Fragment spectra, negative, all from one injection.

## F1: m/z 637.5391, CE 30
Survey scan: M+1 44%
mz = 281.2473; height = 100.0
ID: The ion is C39H73O6-. This scan alone may not settle the call. tR 163 s.
Peak formulas, by exact mass: 281.2473 C18H33O2-

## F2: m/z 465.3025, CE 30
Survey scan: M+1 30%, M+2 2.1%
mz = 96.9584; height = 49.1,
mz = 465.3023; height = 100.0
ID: The ion is C27H45O4S-. This scan alone may not settle the call. tR 166 s.

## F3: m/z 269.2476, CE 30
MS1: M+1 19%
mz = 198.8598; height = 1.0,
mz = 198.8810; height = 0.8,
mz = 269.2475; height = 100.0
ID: Ion formula probably C17H33O2-. This scan alone may not settle the call. tR 166 s.

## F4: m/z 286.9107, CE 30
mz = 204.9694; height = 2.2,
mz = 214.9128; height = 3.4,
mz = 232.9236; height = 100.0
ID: Likely metal adduct ion. tR 167 s.

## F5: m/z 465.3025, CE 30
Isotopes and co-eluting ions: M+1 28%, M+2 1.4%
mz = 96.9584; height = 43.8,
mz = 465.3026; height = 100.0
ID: The ion is C27H45O4S-. This scan alone may not settle the call. tR 168 s.

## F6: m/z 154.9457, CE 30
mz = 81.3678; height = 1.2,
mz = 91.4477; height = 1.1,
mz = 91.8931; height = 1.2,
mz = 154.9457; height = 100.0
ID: Ion formula probably C7HCl2-. May be an in-source fragment. tR 169 s.

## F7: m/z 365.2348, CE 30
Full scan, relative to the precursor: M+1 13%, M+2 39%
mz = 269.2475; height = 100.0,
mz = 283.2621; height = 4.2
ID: Ion formula probably C18H37O5S-. tR 170 s.
Peak formulas, by exact mass: 283.2621 C18H35O2- loss of H2O3S; 269.2475 C17H33O2- loss of CH4O3S
Structure candidates for C16H34O3S [M+CH3COO]-, most likely first: 0.26 1-Hexadecanesulfonic acid, CCCCCCCCCCCCCCCCS(=O)(=O)O; 0.74 none of these

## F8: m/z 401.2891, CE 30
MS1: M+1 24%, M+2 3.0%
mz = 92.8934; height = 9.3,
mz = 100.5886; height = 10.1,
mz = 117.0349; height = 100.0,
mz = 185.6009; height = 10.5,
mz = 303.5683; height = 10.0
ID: The ion is C22H41O6-. This scan alone may not settle the call. tR 171 s.
Peak formulas, by exact mass: 117.0349 C8H5O-

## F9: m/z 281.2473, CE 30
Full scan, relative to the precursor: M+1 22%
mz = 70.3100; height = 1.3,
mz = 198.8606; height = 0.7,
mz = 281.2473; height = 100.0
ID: The ion is C18H33O2-. This scan alone may not settle the call. tR 171 s.

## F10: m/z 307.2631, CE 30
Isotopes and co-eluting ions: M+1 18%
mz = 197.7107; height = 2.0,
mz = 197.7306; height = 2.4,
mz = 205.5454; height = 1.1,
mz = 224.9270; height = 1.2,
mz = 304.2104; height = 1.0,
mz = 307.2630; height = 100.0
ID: Ion formula probably C20H35O2-. This scan alone may not settle the call. tR 171 s.

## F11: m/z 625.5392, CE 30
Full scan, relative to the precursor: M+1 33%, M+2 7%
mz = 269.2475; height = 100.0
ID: Ion formula probably C38H73O6-. Class: Glycerolipids. tR 172 s.
Peak formulas, by exact mass: 269.2475 C17H33O2-

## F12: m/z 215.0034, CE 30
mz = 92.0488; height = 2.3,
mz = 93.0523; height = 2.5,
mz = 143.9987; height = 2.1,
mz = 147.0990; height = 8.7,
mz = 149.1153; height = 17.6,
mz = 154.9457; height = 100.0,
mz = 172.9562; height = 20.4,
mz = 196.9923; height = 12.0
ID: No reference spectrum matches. Formula candidates: C10H9Cl2O- (score 0.42, explains 52%). The spectrum may be mixed. tR 175 s.

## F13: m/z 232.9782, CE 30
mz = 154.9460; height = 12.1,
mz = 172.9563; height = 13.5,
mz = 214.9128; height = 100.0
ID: Likely inorganic or metal-containing ion. The spectrum may be mixed. tR 175 s.

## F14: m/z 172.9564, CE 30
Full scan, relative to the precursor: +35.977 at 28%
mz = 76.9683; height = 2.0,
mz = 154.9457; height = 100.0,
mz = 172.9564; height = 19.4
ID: Ion formula probably C7H3Cl2O-. May be an in-source fragment. tR 175 s.

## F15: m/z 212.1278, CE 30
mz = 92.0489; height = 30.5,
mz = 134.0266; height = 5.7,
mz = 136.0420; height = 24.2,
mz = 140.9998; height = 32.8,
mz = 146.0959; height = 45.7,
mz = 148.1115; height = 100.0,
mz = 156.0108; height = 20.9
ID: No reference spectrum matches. Formula: undetermined. Losses from the precursor: CH2O2 + H2O to 148.1115. The spectrum may be mixed. tR 179 s.

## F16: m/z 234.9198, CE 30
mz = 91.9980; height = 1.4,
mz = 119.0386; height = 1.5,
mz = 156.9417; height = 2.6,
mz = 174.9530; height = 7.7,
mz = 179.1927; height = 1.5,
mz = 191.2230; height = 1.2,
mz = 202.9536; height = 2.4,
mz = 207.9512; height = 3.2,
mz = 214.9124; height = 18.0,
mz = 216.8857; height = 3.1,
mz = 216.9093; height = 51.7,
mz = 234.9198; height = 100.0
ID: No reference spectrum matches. Formula: undetermined. Losses from the precursor: H2O to 216.9093, HF to 214.9124. The spectrum may be mixed. tR 180 s.

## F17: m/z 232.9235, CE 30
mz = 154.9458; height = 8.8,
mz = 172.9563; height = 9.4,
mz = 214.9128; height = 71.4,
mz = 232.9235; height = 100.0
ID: Likely inorganic or metal-containing ion. tR 180 s.

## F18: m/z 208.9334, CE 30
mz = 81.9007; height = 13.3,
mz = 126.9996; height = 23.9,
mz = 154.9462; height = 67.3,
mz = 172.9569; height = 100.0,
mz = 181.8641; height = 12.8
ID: Ion formula probably C7H4Cl3O-. This scan alone may not settle the call. tR 180 s.

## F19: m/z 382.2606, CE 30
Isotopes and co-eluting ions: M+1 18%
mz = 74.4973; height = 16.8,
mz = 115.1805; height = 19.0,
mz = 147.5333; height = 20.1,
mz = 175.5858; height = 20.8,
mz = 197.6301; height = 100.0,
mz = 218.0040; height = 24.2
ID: Ion formula probably C21H36NO5-. This scan alone may not settle the call. Much of the strong signal is not assigned to this ion. tR 182 s.

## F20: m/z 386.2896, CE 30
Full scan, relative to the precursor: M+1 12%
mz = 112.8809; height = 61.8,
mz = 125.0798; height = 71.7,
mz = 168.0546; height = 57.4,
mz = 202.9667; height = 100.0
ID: Ion formula probably C21H40NO5-. Much of the strong signal is not assigned to this ion. tR 183 s.

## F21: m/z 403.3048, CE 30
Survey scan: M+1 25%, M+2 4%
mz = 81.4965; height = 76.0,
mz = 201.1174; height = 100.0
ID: Ion formula probably C22H43O6-. This scan alone may not settle the call. Much of the strong signal is not assigned to this ion. tR 183 s.

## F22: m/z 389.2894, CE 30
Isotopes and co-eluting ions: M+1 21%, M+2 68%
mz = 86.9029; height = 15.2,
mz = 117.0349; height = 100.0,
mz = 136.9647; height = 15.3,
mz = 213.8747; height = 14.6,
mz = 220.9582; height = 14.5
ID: Ion formula probably C21H41O6-. tR 184 s.

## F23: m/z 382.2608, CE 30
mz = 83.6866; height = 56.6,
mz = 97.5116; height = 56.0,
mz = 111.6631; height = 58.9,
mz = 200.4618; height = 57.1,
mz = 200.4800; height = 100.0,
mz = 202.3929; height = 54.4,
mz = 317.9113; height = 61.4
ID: Ion formula probably C21H36NO5-. This scan alone may not settle the call. Much of the strong signal is not assigned to this ion. tR 185 s.

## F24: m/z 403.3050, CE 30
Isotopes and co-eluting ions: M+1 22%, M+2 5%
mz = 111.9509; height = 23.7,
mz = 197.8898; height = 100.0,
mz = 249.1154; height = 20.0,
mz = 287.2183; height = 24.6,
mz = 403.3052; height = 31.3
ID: Ion formula probably C22H43O6-. Much of the strong signal is not assigned to this ion. tR 186 s.

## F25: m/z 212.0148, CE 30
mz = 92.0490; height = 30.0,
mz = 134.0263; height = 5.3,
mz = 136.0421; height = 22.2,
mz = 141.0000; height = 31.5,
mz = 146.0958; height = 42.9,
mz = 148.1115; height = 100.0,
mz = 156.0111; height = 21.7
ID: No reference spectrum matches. Formula: undetermined. The spectrum may be mixed. tR 187 s.

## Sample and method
MS platform: Thermo Q Exactive Plus Orbitrap
Preparation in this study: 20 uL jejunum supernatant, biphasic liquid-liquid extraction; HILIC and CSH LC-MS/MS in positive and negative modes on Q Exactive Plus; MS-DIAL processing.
Sample: run type: pooled QC; method: CSH, negative mode; material: Jejunum
Data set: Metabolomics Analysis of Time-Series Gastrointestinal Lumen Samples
